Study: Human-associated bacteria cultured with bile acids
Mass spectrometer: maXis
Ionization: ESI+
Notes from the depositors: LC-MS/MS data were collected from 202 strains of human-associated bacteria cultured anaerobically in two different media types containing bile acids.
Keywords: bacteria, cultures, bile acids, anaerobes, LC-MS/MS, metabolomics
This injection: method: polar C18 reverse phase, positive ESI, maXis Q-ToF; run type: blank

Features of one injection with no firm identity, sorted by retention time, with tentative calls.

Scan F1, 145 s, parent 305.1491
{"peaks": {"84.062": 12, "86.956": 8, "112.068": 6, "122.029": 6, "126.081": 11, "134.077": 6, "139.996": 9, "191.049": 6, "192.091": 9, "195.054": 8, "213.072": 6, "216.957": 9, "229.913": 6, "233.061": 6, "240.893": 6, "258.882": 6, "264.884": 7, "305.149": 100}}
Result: Tentative composition C16H21N2O4+. May be an in-source fragment.

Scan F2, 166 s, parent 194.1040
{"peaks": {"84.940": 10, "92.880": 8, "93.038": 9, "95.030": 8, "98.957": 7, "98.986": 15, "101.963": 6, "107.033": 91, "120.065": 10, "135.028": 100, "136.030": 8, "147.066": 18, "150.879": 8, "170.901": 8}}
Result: No formula scored well. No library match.

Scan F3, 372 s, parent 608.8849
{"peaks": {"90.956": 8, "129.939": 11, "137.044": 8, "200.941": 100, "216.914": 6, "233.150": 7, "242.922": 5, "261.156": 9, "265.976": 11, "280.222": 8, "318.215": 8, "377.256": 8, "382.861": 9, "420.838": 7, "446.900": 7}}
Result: Reads as inorganic or metal-containing ion.

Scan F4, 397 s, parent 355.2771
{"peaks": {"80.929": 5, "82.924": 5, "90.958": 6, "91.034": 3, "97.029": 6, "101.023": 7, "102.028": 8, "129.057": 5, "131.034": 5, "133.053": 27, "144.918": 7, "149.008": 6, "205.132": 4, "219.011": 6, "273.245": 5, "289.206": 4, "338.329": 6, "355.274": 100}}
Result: No formula scored well. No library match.

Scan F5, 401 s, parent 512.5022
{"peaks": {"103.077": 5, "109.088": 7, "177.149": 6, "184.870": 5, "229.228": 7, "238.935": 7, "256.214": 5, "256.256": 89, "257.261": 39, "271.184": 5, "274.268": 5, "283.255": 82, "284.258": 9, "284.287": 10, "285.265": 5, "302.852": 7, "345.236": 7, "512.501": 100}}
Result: Composition C32H66NO3+; not identified further. A better scan would help confirm this. Much of the strong signal is not assigned to this ion.

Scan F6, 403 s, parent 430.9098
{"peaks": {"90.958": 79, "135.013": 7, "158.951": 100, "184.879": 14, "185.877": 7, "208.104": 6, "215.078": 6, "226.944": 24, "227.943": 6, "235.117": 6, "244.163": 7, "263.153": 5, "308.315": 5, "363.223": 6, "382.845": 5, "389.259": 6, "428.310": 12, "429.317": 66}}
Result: Reads as inorganic or metal-containing ion.

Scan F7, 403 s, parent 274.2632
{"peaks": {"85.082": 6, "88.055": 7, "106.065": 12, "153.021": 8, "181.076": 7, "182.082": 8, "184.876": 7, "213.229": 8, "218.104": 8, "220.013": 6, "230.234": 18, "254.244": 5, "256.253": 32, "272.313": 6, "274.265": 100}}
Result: Mass differences fit H2O to 256.253. No formula scored well. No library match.

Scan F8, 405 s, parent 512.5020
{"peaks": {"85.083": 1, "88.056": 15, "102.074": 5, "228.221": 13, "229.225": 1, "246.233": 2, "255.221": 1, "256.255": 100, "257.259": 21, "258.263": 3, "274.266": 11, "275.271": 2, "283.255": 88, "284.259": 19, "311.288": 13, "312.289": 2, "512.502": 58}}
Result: Tentative composition C32H66NO3+. A better scan would help confirm this. Much of the strong signal is not assigned to this ion.

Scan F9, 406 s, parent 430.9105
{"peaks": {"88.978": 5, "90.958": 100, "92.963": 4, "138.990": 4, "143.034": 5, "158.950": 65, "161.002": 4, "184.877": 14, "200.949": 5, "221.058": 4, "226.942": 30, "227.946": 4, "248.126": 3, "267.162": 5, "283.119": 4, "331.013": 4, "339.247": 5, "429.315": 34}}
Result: Reads as inorganic or metal-containing ion.

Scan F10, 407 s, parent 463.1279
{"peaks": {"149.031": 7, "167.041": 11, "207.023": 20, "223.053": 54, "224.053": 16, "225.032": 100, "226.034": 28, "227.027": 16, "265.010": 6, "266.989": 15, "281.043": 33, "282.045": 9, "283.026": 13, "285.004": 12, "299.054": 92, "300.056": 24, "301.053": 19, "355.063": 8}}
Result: Tentative composition C23H22F3N2O3S+. A better scan would help confirm this.
Peak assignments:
  167.041 C8H5F2N2+
  301.053 C16H9F2NO3+•

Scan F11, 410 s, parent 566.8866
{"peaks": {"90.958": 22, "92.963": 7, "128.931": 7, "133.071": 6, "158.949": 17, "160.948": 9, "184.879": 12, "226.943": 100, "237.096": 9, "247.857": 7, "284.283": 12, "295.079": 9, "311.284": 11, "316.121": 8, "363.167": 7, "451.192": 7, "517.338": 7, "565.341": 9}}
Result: Reads as inorganic or metal-containing ion. A better scan would help confirm this.

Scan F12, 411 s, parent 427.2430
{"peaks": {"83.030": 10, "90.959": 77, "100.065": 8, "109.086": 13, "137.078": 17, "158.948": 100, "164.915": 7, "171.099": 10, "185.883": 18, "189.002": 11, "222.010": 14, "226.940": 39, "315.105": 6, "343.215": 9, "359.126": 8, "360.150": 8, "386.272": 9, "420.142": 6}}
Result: Tentative composition C24H36NaO5+. A better scan would help confirm this. Much of the strong signal is not assigned to this ion.

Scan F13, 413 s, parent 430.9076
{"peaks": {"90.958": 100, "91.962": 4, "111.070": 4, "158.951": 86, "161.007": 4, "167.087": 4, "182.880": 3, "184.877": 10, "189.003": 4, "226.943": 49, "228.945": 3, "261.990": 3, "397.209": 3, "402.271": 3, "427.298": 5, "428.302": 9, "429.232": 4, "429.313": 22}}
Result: Reads as inorganic or metal-containing ion.

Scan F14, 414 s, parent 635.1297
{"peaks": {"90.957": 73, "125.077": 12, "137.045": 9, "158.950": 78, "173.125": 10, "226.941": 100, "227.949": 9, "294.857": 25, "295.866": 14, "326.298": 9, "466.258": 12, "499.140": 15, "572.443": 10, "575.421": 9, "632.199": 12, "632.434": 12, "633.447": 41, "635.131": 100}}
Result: Reads as inorganic or metal-containing ion. A better scan would help confirm this.

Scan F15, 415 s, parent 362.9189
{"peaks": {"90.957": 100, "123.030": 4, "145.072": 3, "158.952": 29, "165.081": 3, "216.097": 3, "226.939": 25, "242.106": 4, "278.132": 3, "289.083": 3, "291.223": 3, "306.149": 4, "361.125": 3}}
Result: Reads as inorganic or metal-containing ion. A better scan would help confirm this.
